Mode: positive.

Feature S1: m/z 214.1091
91.029|16 (C5H3N2+)
92.037|11 (C5H4N2+•)
97.076|11 (C5H9N2+)
122.072|13 (C6H8N3+)
132.056|50 (C7H6N3+)
133.064|35 (C7H7N3+•)
134.072|22 (C7H8N3+)
146.072|15 (C8H8N3+)
173.083|100 (C9H9N4+)
174.078|11 (C8H8N5+)
174.091|80 (C9H10N4+•)
175.099|22 (C9H11N4+)
187.098|14 (C10H11N4+)
214.109|42 (C11H12N5+ precursor)
ID: The ion is C11H12N5+. This scan alone may not settle the call. tR 8.2 min.

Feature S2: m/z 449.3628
55.055|20 (C4H7+)
67.055|24 (C5H7+)
69.070|22 (C5H9+)
81.070|43 (C6H9+)
90.977|100
95.085|37 (C7H11+)
97.101|20 (C7H13+)
109.101|21 (C8H13+)
121.102|19 (C9H13+)
283.263|24 (C18H35O2+)
403.357|59 (C27H47O2+)
413.341|24 (C28H45O2+)
415.357|23
431.352|19 (C28H47O3+)
ID: The ion is C28H49O4+. This scan alone may not settle the call. tR 6.9 min.

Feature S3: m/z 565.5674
95.086|11 (C7H11+)
107.086|11 (C8H11+)
119.086|8 (C9H11+)
133.101|19 (C10H13+)
137.097|11 (C9H13O+)
145.102|9 (C11H13+)
281.295|32 (C18H37N2+)
282.279|94 (C18H36NO+)
283.283|20
299.306|32 (C18H39N2O+)
309.326|34 (C20H41N2+)
310.311|100 (C20H40NO+)
311.313|18
327.338|18 (C20H43N2O+)
ID: Likely N-[2-(hexadecanoylamino)ethyl]octadecanamide, CCCCCCCCCCCCCCCCCC(=O)NCCNC(=O)CCCCCCCCCCCCCCC or a close isomer (C36H72N2O2, [M+H]+). tR 7.4 min.
Possible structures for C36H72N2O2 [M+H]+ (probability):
N-[2-(hexadecanoylamino)ethyl]octadecanamide, CCCCCCCCCCCCCCCCCC(=O)NCCNC(=O)CCCCCCCCCCCCCCC: 0.70
none of these: 0.30

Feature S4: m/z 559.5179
55.055|6 (C4H7+)
69.070|8 (C5H9+)
81.070|13 (C6H9+)
83.086|6 (C6H11+)
93.070|8 (C7H9+)
95.086|28 (C7H11+)
97.101|6 (C7H13+)
107.086|10 (C8H11+)
109.101|10 (C8H13+)
119.086|6 (C9H11+)
121.101|6 (C9H13+)
145.102|7 (C11H13+)
153.091|6 (C9H13O2+)
559.517|100 (C34H68N2NaO2+ precursor)
ID: [M+Na]+ of C34H68N2O2; a weak lead is N-[2-(hexadecanoylamino)ethyl]hexadecanamide, CCCCCCCCCCCCCCCC(=O)NCCNC(=O)CCCCCCCCCCCCCCC or something close to it. Another ion of the same compound would help confirm this. tR 7.3 min.

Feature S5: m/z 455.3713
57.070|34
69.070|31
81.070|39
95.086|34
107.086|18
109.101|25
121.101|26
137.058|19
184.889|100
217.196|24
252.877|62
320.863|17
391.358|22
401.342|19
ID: By mass alone: 121.101 C9H13+, 109.101 C8H13+, 107.086 C8H11+, 95.086 C7H11+, 81.070 C6H9+, 69.070 C5H9+. tR 6.6 min.

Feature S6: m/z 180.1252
95.060|59 (C5H7N2+)
97.076|44 (C5H9N2+)
110.071|32 (C5H8N3+)
112.087|39 (C5H10N3+)
116.972|43
122.072|37 (C6H8N3+)
123.081|41
123.092|40 (C7H11N2+)
136.087|35 (C7H10N3+)
137.083|100 (C6H9N4+)
138.103|76 (C7H12N3+)
139.098|56 (C6H11N4+)
164.119|37
180.125|35 (C8H14N5+ precursor)
ID: Best ion formula, uncertain: C8H14N5+. tR 8.1 min.

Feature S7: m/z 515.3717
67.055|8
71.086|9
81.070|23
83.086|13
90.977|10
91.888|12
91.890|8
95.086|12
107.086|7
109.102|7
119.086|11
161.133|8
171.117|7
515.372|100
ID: By mass alone: 171.117 C13H15+, 161.133 C12H17+, 119.086 C9H11+, 109.102 C8H13+, 107.086 C8H11+, 95.086 C7H11+, 83.086 C6H11+, 81.070 C6H9+, 71.086 C5H11+, 67.055 C5H7+. tR 6.6 min.

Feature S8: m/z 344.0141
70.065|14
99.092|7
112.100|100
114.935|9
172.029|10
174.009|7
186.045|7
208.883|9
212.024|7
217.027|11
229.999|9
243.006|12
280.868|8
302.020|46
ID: By mass alone: 99.092 C5H11N2+, 70.065 C4H8N+. tR 8.5 min.

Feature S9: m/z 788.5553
86.097|27 (C5H12N+)
95.086|4 (C7H11+)
146.982|30 (C2H5NaO4P+)
184.074|100
185.077|7
ID: Best ion formula, uncertain: C44H80NNaO7P+. Class: Glycerophospholipids. tR 6.9 min.

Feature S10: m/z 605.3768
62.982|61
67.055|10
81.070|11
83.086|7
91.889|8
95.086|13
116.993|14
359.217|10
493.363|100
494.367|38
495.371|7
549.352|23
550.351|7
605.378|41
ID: By mass alone: 95.086 C7H11+, 83.086 C6H11+, 81.070 C6H9+, 67.055 C5H7+. tR 6.9 min.

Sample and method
Organism or sample type: Homo sapiens
Acquired on: Q Exactive
Study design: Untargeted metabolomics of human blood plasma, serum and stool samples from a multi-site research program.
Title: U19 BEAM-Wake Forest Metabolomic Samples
Tags: Serum, Plasma, Fecal
